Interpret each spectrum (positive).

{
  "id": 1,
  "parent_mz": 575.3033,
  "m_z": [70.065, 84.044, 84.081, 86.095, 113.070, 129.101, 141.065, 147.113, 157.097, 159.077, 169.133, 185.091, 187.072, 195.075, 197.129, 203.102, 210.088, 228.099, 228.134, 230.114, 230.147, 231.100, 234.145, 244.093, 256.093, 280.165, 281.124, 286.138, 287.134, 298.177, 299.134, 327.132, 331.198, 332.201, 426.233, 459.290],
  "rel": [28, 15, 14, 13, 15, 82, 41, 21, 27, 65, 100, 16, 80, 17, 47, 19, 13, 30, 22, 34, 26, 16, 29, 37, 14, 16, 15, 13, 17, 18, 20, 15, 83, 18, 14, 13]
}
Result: Likely formula C24H42N6O10 ([M+H]+, ion C24H43N6O10+). A better scan would help confirm this. RT 3.1 min.

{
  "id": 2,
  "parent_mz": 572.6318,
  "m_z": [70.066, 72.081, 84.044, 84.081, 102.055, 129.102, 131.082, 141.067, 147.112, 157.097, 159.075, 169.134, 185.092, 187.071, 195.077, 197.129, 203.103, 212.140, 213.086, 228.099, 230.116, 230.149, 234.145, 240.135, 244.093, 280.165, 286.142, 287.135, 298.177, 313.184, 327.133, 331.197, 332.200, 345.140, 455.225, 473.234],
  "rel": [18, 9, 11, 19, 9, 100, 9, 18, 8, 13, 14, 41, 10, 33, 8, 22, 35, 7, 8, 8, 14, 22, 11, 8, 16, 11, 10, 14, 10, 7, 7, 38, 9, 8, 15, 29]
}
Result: Fragments with one fitting formula: 169.134 C9H17N2O+, 129.102 C6H13N2O+, 84.081 C5H10N+. Possible markers: 84.081 (lysine or pipecolate immonium). No formula scored well. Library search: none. RT 3.1 min.

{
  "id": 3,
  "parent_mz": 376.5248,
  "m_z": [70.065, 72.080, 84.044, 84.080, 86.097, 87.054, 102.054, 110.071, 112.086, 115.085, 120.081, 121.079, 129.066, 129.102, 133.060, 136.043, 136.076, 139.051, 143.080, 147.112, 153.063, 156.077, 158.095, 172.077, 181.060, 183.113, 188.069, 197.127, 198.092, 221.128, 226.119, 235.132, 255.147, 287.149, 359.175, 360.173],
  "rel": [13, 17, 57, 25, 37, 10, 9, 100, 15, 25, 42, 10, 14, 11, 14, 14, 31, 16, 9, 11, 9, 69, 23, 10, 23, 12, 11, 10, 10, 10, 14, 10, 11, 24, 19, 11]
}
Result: Fragments with one fitting formula: 120.081 C8H10N+, 110.071 C5H8N3+, 84.044 C4H6NO+. Possible markers: 120.081 (phenylalanine immonium), 110.071 (histidine immonium), 84.044 (glutamate or glutamine fragment). No formula scored well. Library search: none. RT 3.1 min.

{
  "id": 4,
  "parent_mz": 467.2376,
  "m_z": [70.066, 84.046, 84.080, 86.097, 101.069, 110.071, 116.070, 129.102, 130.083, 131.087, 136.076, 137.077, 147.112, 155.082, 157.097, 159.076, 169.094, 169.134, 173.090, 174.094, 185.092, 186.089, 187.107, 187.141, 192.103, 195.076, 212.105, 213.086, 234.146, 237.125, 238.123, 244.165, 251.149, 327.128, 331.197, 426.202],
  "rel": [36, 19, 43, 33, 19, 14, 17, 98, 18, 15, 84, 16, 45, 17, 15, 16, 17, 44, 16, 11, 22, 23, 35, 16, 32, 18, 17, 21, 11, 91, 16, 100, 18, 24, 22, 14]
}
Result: Fragments with one fitting formula: 147.112 C6H15N2O2+, 129.102 C6H13N2O+, 84.080 C5H10N+. Possible markers: 84.080 (lysine or pipecolate immonium). No formula scored well. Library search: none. RT 3.1 min.

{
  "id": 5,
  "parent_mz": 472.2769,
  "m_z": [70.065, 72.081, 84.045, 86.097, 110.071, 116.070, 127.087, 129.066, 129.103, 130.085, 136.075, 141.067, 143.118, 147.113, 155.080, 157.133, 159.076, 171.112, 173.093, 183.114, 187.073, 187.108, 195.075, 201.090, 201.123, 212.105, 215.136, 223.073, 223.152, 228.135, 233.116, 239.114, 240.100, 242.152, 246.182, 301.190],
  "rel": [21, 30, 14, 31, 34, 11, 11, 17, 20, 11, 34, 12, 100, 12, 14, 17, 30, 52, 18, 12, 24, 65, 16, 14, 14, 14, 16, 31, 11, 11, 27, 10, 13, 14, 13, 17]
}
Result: Likely formula C21H37N5O7 ([M+H]+, ion C21H38N5O7+). A better scan would help confirm this. RT 3.1 min.

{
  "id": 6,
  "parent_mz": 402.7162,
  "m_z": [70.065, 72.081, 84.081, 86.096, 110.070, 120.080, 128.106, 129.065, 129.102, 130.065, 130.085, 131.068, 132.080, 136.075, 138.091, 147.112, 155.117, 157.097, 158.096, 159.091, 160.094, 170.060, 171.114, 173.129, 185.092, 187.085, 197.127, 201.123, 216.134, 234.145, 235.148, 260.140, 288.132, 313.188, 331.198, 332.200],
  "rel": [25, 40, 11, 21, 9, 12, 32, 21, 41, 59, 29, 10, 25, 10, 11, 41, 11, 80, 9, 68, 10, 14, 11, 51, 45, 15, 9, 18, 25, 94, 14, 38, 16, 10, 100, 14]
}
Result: Fragments with one fitting formula: 159.091 C10H11N2+, 157.097 C7H13N2O2+, 130.065 C9H8N+. Possible markers: 159.091 (tryptophan immonium), 130.065 (indole methylene). No formula scored well. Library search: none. RT 3.2 min.

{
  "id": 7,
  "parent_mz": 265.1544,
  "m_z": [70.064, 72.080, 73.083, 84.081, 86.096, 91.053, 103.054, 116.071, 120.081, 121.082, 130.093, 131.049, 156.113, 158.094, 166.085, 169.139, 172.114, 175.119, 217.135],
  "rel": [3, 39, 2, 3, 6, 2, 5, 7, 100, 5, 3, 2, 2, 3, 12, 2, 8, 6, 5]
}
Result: Likely formula C14H20N2O3 ([M+H]+, ion C14H21N2O3+). Likely class: Carboxylic acids and derivatives. RT 3.2 min.
Chance of each structure for C14H20N2O3 [M+H]+: 0.10 Valylphenylalanine, CC(C)C(N)C(=O)NC(Cc1ccccc1)C(=O)O | 0.90 other

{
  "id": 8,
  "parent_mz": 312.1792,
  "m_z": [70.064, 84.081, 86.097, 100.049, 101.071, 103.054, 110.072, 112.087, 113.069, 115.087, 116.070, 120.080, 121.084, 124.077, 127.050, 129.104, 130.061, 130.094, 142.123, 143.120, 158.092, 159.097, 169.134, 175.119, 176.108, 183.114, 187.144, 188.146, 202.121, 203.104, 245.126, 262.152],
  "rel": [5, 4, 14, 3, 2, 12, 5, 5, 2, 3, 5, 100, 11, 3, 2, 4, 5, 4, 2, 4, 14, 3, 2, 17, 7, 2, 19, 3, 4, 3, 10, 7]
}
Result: Fragments with one fitting formula: 120.080 C8H10N+, 103.054 C8H7+, 86.097 C5H12N+. Possible markers: 120.080 (phenylalanine immonium). Formula candidates: C16H26NO5+ (score 0.12, explains 43%). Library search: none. RT 3.2 min.

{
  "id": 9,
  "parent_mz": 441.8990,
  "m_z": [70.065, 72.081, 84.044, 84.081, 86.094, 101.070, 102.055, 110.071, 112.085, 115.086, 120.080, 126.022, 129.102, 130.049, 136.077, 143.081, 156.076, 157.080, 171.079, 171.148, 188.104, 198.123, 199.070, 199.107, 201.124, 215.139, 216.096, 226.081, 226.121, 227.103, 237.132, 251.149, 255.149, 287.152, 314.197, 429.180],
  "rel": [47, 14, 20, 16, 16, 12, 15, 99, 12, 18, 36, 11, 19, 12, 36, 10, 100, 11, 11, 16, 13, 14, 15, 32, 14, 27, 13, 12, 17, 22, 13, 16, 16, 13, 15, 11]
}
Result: Fragments with one fitting formula: 156.076 C6H10N3O2+, 120.080 C8H10N+, 70.065 C4H8N+. Possible markers: 120.080 (phenylalanine immonium), 70.065 (proline immonium). No formula scored well. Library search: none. RT 3.2 min.

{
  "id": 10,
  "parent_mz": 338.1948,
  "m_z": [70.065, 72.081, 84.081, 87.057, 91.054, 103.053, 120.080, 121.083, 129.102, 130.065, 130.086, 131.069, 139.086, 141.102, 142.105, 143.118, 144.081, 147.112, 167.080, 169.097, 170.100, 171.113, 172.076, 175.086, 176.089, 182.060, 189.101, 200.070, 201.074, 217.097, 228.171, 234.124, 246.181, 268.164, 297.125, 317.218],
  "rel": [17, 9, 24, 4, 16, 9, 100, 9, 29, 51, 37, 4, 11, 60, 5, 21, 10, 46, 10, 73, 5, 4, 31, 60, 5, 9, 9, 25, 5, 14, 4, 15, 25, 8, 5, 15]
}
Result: Fragments with one fitting formula: 141.102 C7H13N2O+, 130.065 C9H8N+, 120.080 C8H10N+. Possible markers: 130.065 (indole methylene), 120.080 (phenylalanine immonium). No formula scored well. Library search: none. RT 3.3 min.

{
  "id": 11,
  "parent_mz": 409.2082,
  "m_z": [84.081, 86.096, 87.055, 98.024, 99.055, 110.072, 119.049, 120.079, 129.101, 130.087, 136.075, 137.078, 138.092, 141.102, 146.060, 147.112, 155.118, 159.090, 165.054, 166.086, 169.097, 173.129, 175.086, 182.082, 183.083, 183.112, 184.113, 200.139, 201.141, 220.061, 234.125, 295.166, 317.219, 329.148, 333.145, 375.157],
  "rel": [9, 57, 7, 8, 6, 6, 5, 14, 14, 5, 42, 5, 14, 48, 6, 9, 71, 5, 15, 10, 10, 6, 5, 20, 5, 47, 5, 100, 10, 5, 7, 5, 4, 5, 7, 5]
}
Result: [M+H]+ of C19H28N4O6; a weak lead is Asn-Leu-Tyr, CC(C)CC(NC(=O)C(N)CC(N)=O)C(=O)NC(Cc1ccc(O)cc1)C(=O)O or something close to it. Likely class: Polypeptides. RT 3.3 min.
Chance of each structure for C19H28N4O6 [M+H]+: 0.42 Asn-Leu-Tyr, CC(C)CC(NC(=O)C(N)CC(N)=O)C(=O)NC(Cc1ccc(O)cc1)C(=O)O | 0.10 Asn-Ile-Tyr, CCC(C)C(NC(=O)C(N)CC(N)=O)C(=O)NC(Cc1ccc(O)cc1)C(=O)O | 0.48 other

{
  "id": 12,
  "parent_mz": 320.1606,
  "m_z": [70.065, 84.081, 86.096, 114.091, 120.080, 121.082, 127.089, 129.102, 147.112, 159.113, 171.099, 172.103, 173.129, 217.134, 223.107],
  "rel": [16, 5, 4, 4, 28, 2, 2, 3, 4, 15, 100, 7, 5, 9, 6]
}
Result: [M+H]+ of C16H21N3O4; a weak lead is Pro-Phe-Gly, O=C(O)CNC(=O)C(Cc1ccccc1)NC(=O)C1CCCN1 or something close to it. RT 3.3 min.
Chance of each structure for C16H21N3O4 [M+H]+: 0.60 Pro-Phe-Gly, O=C(O)CNC(=O)C(Cc1ccccc1)NC(=O)C1CCCN1 | 0.40 other

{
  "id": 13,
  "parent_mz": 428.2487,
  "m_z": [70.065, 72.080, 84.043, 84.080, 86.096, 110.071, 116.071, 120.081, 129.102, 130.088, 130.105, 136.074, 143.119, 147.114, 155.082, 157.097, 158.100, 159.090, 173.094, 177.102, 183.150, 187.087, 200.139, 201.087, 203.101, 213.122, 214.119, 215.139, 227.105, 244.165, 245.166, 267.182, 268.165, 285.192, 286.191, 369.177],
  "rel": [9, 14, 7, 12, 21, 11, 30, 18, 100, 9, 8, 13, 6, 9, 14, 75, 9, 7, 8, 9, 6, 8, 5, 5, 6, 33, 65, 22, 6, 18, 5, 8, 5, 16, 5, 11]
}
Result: [M+H]+ of C19H33N5O6; a weak lead is CC(C)C(NC(=O)CN)C(=O)NCC(=O)NC(C(=O)N1CCCC1C(=O)O)C(C)C or something close to it. Likely class: Polypeptides. RT 3.3 min.
Chance of each structure for C19H33N5O6 [M+H]+: 0.55 CC(C)C(NC(=O)CN)C(=O)NCC(=O)NC(C(=O)N1CCCC1C(=O)O)C(C)C | 0.45 other

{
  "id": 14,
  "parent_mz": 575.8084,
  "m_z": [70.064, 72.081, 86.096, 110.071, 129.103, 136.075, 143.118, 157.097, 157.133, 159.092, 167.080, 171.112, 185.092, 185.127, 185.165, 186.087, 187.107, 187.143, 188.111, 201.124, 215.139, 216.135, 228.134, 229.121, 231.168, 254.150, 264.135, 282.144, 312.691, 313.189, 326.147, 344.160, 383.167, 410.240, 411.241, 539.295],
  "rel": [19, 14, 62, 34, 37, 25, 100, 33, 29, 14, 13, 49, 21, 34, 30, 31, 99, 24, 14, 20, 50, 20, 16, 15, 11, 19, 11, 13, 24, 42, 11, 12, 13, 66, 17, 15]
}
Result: Fragments with one fitting formula: 143.118 C7H15N2O+, 129.103 C6H13N2O+, 86.096 C5H12N+. Possible markers: 86.096 (leucine or isoleucine immonium). No formula scored well. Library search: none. RT 3.3 min.

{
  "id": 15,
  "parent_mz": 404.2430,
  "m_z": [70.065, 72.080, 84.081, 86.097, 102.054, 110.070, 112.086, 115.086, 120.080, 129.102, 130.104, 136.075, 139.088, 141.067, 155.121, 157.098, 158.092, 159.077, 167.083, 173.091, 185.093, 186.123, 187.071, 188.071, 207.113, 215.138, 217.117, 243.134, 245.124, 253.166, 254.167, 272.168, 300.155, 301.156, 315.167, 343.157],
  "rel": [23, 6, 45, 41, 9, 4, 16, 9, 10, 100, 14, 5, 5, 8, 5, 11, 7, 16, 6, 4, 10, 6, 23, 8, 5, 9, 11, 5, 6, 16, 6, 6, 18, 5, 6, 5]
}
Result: Fragments with one fitting formula: 129.102 C6H13N2O+, 86.097 C5H12N+, 84.081 C5H10N+. Possible markers: 86.097 (leucine or isoleucine immonium), 84.081 (lysine or pipecolate immonium). No formula scored well. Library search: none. RT 3.3 min.

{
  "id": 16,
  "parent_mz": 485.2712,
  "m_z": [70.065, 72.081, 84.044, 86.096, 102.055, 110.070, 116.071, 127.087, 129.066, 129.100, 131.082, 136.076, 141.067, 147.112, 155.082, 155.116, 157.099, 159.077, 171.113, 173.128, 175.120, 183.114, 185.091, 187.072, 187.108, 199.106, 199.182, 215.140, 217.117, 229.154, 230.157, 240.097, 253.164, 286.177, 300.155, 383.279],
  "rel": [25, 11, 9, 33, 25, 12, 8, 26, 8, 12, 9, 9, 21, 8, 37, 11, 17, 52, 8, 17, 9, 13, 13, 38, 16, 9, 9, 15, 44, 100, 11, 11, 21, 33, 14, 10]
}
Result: Likely formula C21H36N6O7 ([M+H]+, ion C21H37N6O7+). A better scan would help confirm this. RT 3.3 min.

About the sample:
Source: Acinonyx jubatus
Mass spectrometer: maXis
Method: C18 positive ESI maXis
Time: Pre-transition
Health: healthy
Material: feces
Treatment: diet change to new meat diet
Study: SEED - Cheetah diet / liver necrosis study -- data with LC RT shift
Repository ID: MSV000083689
